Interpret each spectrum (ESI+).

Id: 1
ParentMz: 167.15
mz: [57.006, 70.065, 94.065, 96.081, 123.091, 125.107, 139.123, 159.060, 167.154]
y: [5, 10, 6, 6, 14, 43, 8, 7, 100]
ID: Formula: undetermined. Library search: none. Elutes at 1440 s.

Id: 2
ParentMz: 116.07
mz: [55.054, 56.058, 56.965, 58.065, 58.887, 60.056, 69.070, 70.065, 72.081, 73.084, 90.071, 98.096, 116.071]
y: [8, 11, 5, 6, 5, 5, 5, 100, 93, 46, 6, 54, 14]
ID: By mass alone: 72.081 C4H10N+, 70.065 C4H8N+, 69.070 C5H9+, 58.065 C3H8N+, 55.054 C4H7+. Formula: undetermined. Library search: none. Elutes at 1143 s.

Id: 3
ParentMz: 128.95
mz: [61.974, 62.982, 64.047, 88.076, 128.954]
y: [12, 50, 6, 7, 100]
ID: Reads as inorganic or metal-containing ion. Confidence 0.65. Elutes at 1212 s.

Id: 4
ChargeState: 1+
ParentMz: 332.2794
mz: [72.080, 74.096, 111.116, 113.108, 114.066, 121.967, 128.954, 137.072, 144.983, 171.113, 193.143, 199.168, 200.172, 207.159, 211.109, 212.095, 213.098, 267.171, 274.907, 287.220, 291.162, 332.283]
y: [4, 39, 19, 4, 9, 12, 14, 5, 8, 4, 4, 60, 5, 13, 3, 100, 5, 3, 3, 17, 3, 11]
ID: By mass alone: 74.096 C4H12N+. Formula: undetermined. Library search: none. Elutes at 1371 s.

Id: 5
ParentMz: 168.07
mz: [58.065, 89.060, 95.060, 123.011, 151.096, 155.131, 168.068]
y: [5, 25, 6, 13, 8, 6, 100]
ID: By mass alone: 95.060 C5H7N2+, 89.060 C4H9O2+, 58.065 C3H8N+. Formula: undetermined. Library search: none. Elutes at 1279 s.

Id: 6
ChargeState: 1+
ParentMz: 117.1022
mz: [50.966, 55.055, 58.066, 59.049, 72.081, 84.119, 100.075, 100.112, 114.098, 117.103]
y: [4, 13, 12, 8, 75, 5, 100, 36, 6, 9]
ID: By mass alone: 100.075 C5H10NO+, 72.081 C4H10N+, 59.049 C3H7O+, 58.066 C3H8N+, 55.055 C4H7+. Formula: undetermined. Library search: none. Elutes at 1084 s.

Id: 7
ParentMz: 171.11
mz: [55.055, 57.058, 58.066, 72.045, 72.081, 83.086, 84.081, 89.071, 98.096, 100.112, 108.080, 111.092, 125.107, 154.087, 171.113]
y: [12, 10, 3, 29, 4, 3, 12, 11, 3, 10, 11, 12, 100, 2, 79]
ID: By mass alone: 100.112 C6H14N+, 89.071 C3H9N2O+. Formula: undetermined. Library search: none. Elutes at 1045 s.

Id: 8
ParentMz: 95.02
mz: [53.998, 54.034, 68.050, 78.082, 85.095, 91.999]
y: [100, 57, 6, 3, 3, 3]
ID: Formula: undetermined. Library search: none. Elutes at 1426 s.

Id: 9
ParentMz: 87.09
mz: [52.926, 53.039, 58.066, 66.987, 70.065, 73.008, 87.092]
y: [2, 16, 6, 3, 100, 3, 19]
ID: By mass alone: 70.065 C4H8N+. Formula: undetermined. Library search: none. Elutes at 1240 s.

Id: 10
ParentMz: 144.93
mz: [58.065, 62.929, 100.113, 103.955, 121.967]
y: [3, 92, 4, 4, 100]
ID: Reads as inorganic or metal-containing ion. Confidence 0.80. Elutes at 1128 s.

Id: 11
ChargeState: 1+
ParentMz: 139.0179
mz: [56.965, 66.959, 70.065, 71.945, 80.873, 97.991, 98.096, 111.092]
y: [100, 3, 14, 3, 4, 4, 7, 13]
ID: Reads as inorganic or metal-containing ion. Confidence 0.80. Elutes at 1177 s.

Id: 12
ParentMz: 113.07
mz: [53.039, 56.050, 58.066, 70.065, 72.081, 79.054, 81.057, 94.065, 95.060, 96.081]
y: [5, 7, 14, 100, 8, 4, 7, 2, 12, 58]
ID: By mass alone: 95.060 C5H7N2+, 70.065 C4H8N+, 58.066 C3H8N+, 56.050 C3H6N+. Formula: undetermined. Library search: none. Elutes at 1391 s.

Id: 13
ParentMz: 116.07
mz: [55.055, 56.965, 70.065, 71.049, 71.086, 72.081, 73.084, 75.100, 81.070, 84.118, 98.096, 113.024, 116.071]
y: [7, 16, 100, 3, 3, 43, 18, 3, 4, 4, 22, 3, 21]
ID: By mass alone: 72.081 C4H10N+, 70.065 C4H8N+, 55.055 C4H7+. Formula: undetermined. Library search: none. Elutes at 1332 s.

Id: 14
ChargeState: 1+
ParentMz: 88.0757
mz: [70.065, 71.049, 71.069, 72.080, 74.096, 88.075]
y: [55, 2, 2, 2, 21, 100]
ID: By mass alone: 70.065 C4H8N+. Formula: undetermined. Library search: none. Elutes at 1311 s.

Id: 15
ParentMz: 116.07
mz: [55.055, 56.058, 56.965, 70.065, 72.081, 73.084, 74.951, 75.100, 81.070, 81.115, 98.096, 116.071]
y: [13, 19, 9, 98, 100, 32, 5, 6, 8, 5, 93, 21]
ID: By mass alone: 72.081 C4H10N+, 70.065 C4H8N+, 55.055 C4H7+. Formula: undetermined. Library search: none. Elutes at 1253 s.

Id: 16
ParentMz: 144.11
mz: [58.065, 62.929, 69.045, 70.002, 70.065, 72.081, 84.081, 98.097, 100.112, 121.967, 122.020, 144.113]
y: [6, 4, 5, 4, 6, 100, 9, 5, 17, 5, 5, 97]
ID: Formula: undetermined. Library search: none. Elutes at 1373 s.

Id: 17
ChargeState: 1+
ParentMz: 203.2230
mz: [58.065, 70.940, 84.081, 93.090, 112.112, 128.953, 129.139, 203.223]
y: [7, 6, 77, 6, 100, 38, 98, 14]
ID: By mass alone: 129.139 C7H17N2+, 58.065 C3H8N+. Formula: undetermined. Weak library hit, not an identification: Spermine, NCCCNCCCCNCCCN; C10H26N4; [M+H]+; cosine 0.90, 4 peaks. Elutes at 1387 s.

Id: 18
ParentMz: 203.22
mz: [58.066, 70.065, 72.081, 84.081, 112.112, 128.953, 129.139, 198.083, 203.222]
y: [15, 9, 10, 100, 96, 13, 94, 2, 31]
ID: Formula: undetermined. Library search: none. Elutes at 1200 s.

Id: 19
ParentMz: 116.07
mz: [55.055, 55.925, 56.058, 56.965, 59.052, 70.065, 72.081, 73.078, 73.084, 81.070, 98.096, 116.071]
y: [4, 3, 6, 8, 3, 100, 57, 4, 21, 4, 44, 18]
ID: By mass alone: 72.081 C4H10N+, 70.065 C4H8N+. Formula: undetermined. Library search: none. Elutes at 1284 s.

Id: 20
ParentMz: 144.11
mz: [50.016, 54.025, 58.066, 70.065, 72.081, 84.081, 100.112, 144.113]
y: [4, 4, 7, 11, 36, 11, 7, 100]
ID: Formula: undetermined. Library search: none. Elutes at 1341 s.

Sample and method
Source: Homo sapiens
MS platform: Q Exactive
Preparation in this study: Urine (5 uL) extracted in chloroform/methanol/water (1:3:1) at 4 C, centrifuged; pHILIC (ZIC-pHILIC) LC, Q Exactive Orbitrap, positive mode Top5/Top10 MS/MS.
This injection: extract: chloroform/methanol/water (1:3:1); material: urine; clinical group: resistant hypertension patients; method: pHILIC, Q Exactive, positive mode MS/MS; smoking: NonSmoker
Title: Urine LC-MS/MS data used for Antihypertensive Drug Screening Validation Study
